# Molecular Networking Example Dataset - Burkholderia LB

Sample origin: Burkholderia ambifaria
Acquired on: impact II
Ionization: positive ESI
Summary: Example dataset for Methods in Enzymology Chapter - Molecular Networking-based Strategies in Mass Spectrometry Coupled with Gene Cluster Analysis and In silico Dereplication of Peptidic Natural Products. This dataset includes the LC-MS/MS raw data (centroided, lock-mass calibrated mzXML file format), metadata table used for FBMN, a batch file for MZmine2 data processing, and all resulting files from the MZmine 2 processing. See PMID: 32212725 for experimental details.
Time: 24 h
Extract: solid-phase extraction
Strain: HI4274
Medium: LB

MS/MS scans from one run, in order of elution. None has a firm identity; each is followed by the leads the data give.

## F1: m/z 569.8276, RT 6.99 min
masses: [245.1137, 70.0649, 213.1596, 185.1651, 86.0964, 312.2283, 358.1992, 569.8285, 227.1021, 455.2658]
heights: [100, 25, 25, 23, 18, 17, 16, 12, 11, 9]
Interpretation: Small ions: 86.0964 C5H12N+, 70.0649 C4H8N+.

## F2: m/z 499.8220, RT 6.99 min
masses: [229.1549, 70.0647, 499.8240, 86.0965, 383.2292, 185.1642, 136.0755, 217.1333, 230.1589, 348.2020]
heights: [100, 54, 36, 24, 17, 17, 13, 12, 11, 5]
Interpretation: Small ions: 86.0965 C5H12N+, 70.0647 C4H8N+.

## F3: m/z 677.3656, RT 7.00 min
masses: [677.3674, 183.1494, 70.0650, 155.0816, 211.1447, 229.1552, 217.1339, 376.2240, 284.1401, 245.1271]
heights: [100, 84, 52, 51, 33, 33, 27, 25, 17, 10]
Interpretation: Ion C36H49N6O7+, likely [M+H]+ of C36H48N6O7; structure open. Likely class: Polypeptides.
Peaks: 70.0650 C4H8N+ | 155.0816 C7H11N2O2+ | 183.1494 C10H19N2O+ | 211.1447 C11H19N2O2+ | 217.1339 C13H17N2O+ | 229.1552 C11H21N2O3+ | 245.1271 C14H17N2O2+ | 677.3674 precursor
Chance of each structure for C36H48N6O7 [M+H]+: CC(C)CC(NC(=O)C1CCCN1C(=O)C(Cc1ccccc1)NC(=O)C1CCCN1C(=O)CN)C(=O)NC(Cc1ccccc1)C(=O)O (in silico) (0.11) | CCC(C)C(NC(=O)C1CCCN1C(=O)C(Cc1ccccc1)NC(=O)C1CCCN1C(=O)CN)C(=O)NC(Cc1ccccc1)C(=O)O (in silico) (0.05) | other (0.84)

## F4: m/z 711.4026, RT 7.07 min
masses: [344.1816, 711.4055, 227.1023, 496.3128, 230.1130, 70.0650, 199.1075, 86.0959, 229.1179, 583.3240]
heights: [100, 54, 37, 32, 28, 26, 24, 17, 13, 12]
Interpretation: Small ions: 86.0959 C5H12N+, 70.0650 C4H8N+.

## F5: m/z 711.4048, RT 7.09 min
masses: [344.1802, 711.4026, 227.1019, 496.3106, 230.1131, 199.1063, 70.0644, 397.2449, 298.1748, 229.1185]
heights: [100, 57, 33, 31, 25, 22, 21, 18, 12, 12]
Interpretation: Small ions: 70.0644 C4H8N+.

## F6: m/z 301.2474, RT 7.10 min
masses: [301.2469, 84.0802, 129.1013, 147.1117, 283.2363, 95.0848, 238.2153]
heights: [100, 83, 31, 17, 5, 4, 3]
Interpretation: Tentatively Lys-C10:0, CCCCCCCCCC(=O)NC(CCCCN)C(=O)O (C16H32N2O3, [M+H]+). Likely class: Carboxylic acids and derivatives.
Peaks: 84.0802 C5H10N+ | 95.0848 C7H11+ | 129.1013 C6H13N2O+ (loss of C10H20O2) | 147.1117 C6H15N2O2+ (loss of C10H18O) | 283.2363 C16H31N2O2+ (loss of H2O) | 301.2469 precursor
Chance of each structure for C16H32N2O3 [M+H]+: Lys-C10:0, CCCCCCCCCC(=O)NC(CCCCN)C(=O)O (0.64) | other (0.36)

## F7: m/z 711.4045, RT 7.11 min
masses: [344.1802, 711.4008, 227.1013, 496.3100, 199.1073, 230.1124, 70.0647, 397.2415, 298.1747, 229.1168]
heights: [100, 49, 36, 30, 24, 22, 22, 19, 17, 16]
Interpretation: Small ions: 70.0647 C4H8N+.

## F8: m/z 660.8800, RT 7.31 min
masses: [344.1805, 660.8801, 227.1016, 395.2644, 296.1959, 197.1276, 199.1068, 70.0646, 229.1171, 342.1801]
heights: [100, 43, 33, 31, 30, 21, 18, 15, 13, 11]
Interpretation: Small ions: 70.0646 C4H8N+.

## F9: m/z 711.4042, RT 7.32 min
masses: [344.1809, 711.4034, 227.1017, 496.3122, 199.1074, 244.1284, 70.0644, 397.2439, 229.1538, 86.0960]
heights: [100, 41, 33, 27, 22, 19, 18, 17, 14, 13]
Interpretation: Small ions: 86.0960 C5H12N+, 70.0644 C4H8N+.

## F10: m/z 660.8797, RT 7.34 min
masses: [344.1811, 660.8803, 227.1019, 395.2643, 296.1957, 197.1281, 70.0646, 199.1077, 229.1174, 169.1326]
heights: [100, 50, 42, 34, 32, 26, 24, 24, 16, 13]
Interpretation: Small ions: 70.0646 C4H8N+.

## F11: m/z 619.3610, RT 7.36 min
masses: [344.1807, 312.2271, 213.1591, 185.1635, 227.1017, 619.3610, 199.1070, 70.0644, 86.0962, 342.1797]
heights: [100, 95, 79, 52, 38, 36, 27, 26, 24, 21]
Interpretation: Small ions: 86.0962 C5H12N+, 70.0644 C4H8N+.

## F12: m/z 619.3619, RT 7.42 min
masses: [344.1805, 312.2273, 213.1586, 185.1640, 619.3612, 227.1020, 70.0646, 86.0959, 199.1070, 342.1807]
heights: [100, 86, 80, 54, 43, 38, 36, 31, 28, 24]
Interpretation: Small ions: 86.0959 C5H12N+, 70.0646 C4H8N+.

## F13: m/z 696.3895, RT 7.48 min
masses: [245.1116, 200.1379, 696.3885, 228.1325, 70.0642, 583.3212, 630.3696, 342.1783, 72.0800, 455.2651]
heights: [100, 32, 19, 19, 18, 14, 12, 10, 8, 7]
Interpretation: Small ions: 72.0800 C4H10N+, 70.0642 C4H8N+.

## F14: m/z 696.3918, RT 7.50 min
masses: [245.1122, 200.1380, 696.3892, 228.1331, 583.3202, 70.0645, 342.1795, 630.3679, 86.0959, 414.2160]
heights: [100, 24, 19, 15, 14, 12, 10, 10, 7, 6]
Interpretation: Small ions: 86.0959 C5H12N+, 70.0645 C4H8N+.

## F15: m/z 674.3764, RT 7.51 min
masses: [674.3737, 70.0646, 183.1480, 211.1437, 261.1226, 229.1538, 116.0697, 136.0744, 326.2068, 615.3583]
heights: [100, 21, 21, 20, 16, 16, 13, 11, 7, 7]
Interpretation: Small ions: 116.0697 C5H10NO2+, 70.0646 C4H8N+.

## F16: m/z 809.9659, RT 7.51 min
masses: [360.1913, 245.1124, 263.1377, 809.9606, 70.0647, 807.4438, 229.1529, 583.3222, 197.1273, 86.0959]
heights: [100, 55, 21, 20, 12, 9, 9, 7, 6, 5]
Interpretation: Small ions: 86.0959 C5H12N+, 70.0647 C4H8N+.

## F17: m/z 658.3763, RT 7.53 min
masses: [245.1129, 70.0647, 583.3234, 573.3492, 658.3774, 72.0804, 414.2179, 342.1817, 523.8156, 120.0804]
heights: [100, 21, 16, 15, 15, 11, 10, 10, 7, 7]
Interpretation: Small ions: 120.0804 C8H10N+, 72.0804 C4H10N+, 70.0647 C4H8N+.

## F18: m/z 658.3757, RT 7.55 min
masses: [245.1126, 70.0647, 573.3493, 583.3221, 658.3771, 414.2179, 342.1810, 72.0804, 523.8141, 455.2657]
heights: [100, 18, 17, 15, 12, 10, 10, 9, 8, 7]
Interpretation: Small ions: 72.0804 C4H10N+, 70.0647 C4H8N+.

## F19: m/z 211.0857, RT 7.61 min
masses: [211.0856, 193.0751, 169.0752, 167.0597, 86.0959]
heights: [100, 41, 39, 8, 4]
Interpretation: Tentatively 1-acetyl beta carboline, CC(=O)c1nccc2c1[nH]c1ccccc12 (C13H10N2O, [M+H]+).
Peaks: 167.0597 C11H7N2+ (loss of C2H4O) | 169.0752 C11H9N2+ (loss of C2H2O) | 193.0751 C13H9N2+ (loss of H2O) | 211.0856 precursor
Chance of each structure for C13H10N2O [M+H]+: 1-acetyl beta carboline, CC(=O)c1nccc2c1[nH]c1ccccc12 (0.57) | 1-(9H-pyrido[3,4-b]indol-3-yl)ethanone, CC(=O)c1cc2c(cn1)[nH]c1ccccc12 (0.04) | other (0.39)

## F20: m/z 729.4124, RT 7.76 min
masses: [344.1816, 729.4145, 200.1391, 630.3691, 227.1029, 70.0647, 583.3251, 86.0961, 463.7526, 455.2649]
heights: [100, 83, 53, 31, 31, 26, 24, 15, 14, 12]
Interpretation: Small ions: 86.0961 C5H12N+, 70.0647 C4H8N+.

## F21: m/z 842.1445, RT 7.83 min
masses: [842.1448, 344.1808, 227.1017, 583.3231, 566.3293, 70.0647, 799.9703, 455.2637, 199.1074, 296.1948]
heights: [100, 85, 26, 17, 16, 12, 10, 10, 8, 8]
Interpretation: Small ions: 70.0647 C4H8N+.

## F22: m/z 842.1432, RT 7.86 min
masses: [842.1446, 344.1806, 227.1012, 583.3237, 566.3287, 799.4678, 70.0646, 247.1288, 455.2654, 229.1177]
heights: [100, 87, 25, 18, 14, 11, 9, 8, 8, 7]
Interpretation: Small ions: 70.0646 C4H8N+.

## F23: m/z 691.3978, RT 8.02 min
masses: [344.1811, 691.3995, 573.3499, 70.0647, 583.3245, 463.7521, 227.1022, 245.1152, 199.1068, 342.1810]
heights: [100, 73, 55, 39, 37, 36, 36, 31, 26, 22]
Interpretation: Small ions: 70.0647 C4H8N+.

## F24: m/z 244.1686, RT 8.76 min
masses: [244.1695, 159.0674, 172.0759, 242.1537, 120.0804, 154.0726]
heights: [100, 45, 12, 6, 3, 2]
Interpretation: [M+H]+ of C16H21NO, probably HHQ, CCCCCCCc1cc(=O)c2ccccc2[nH]1. Likely class: Quinolines and derivatives.
Peaks: 120.0804 C8H10N+ (loss of C8H12O) | 159.0674 C10H9NO+• | 172.0759 C11H10NO+ (piece *CCc1cc(=O)c2ccccc2[nH]1) | 244.1695 precursor
Chance of each structure for C16H21NO [M+H]+: HHQ, CCCCCCCc1cc(=O)c2ccccc2[nH]1 (0.86) | 2-(5-methylhexyl)-1H-quinolin-4-one, CC(C)CCCCc1cc(=O)c2ccccc2[nH]1 (0.05) | other (0.09)

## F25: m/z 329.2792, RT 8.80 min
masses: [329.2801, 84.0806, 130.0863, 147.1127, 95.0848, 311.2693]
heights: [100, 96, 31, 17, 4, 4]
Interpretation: Tentatively Lauroyl Lysine, CCCCCCCCCCCC(=O)NCCCCC(N)C(=O)O or a related isomer (C18H36N2O3, [M+H]+). Likely class: Carboxylic acids and derivatives.
Peaks: 84.0806 C5H10N+ | 95.0848 C7H11+ | 130.0863 C6H12NO2+ (loss of C12H25NO) | 147.1127 C6H15N2O2+ (loss of C12H22O) | 311.2693 C18H35N2O2+ (loss of H2O) | 329.2801 precursor
Chance of each structure for C18H36N2O3 [M+H]+: Lauroyl Lysine, CCCCCCCCCCCC(=O)NCCCCC(N)C(=O)O (0.64) | Lys-C12:0, CCCCCCCCCCCC(=O)NC(CCCCN)C(=O)O (0.10) | other (0.26)

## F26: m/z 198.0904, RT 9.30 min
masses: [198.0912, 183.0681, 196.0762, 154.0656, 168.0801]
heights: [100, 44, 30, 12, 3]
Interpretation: Ion C13H12NO+, likely [M+H]+ of C13H11NO; structure open.
Peaks: 154.0656 C11H8N+ (loss of C2H4O) | 168.0801 C12H10N+ (loss of CH2O) | 183.0681 C12H9NO+• | 198.0912 precursor

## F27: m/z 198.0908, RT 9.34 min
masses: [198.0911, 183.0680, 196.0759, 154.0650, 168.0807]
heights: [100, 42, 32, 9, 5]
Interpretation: Ion C13H12NO+, likely [M+H]+ of C13H11NO; structure open.
Peaks: 154.0650 C11H8N+ (loss of C2H4O) | 168.0807 C12H10N+ (loss of CH2O) | 183.0680 C12H9NO+• | 198.0911 precursor

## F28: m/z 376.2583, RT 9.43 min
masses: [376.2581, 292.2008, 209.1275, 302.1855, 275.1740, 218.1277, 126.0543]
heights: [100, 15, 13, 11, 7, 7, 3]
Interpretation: Tentatively CC(C)(C)C(=O)Nc1cc(NC(=O)C(C)(C)C)cc(NC(=O)C(C)(C)C)c1 (C21H33N3O3, [M+H]+). Likely class: Benzene and substituted derivatives.
Peaks: 126.0543 C6H8NO2+ | 209.1275 C11H17N2O2+ (loss of C10H17NO) | 218.1277 C12H16N3O+ (loss of C9H18O2) | 275.1740 C16H23N2O2+ (loss of C5H11NO) | 292.2008 C16H26N3O2+ (loss of C5H8O) | 302.1855 C17H24N3O2+ (loss of C4H10O) | 376.2581 precursor
Chance of each structure for C21H33N3O3 [M+H]+: CC(C)(C)C(=O)Nc1cc(NC(=O)C(C)(C)C)cc(NC(=O)C(C)(C)C)c1 (0.68) | other (0.32)

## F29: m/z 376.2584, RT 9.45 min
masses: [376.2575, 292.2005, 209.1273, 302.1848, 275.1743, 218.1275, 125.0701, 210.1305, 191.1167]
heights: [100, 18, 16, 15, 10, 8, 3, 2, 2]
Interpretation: Tentatively CC(C)(C)C(=O)Nc1cc(NC(=O)C(C)(C)C)cc(NC(=O)C(C)(C)C)c1 (C21H33N3O3, [M+H]+). Likely class: Benzene and substituted derivatives.
Peaks: 125.0701 C6H9N2O+ | 191.1167 C11H15N2O+ (loss of C10H19NO2) | 209.1273 C11H17N2O2+ (loss of C10H17NO) | 218.1275 C12H16N3O+ (loss of C9H18O2) | 275.1743 C16H23N2O2+ (loss of C5H11NO) | 292.2005 C16H26N3O2+ (loss of C5H8O) | 302.1848 C17H24N3O2+ (loss of C4H10O) | 376.2575 precursor
Chance of each structure for C21H33N3O3 [M+H]+: CC(C)(C)C(=O)Nc1cc(NC(=O)C(C)(C)C)cc(NC(=O)C(C)(C)C)c1 (0.69) | other (0.31)

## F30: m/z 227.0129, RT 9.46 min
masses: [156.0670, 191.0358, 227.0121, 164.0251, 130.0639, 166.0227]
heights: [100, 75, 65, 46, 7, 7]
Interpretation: Ion C10H9Cl2N2+, likely [M+H]+ of C10H8Cl2N2; structure open.
Peaks: 130.0639 C9H8N+ (loss of CHCl2N) | 164.0251 C9H7ClN+ (loss of CH2ClN) | 191.0358 C10H8ClN2+ (loss of HCl) | 227.0121 precursor
Chance of each structure for C10H8Cl2N2 [M+H]+: aminopyrrolnitrin, Nc1c(Cl)cccc1-c1c[nH]cc1Cl (0.23) | 1-[4-chloro-2-(chloromethyl)phenyl]imidazole, ClCc1cc(Cl)ccc1-n1ccnc1 (0.05) | other (0.72)

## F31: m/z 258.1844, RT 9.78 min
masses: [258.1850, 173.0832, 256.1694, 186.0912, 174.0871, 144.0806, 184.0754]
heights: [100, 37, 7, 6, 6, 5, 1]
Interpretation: [M+H]+ of C17H23NO, probably HMHQ, CCCCCCCc1[nH]c2ccccc2c(=O)c1C. Likely class: Quinolines and derivatives.
Peaks: 144.0806 C10H10N+ (loss of C7H14O) | 173.0832 C11H11NO+• | 186.0912 C12H12NO+ (piece *CCc1[nH]c2ccccc2c(=O)c1C) | 258.1850 precursor
Chance of each structure for C17H23NO [M+H]+: HMHQ, CCCCCCCc1[nH]c2ccccc2c(=O)c1C (0.82) | other (0.18)

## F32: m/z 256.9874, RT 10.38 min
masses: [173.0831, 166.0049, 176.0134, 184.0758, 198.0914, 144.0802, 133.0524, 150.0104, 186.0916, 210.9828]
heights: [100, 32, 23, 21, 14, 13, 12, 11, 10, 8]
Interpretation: Best ion formula, uncertain: C10H7Cl2N2O2+. A better scan would help confirm this.

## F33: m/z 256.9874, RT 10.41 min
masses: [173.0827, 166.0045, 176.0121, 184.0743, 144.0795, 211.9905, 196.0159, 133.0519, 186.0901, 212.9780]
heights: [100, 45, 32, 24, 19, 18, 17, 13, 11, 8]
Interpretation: Best ion formula, uncertain: C10H7Cl2N2O2+. A better scan would help confirm this.

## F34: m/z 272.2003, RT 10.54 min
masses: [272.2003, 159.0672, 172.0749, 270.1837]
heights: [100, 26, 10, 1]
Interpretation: Ion C18H26NO+, likely [M+H]+ of C18H25NO; structure open. Likely class: Quinolines and derivatives.
Peaks: 159.0672 C10H9NO+• | 172.0749 C11H10NO+ (loss of C7H16) | 272.2003 precursor
Chance of each structure for C18H25NO [M+H]+: 2-Nonylquinolin-4(1h)-One, CCCCCCCCCc1cc(=O)c2ccccc2[nH]1 (0.28) | other (0.72)
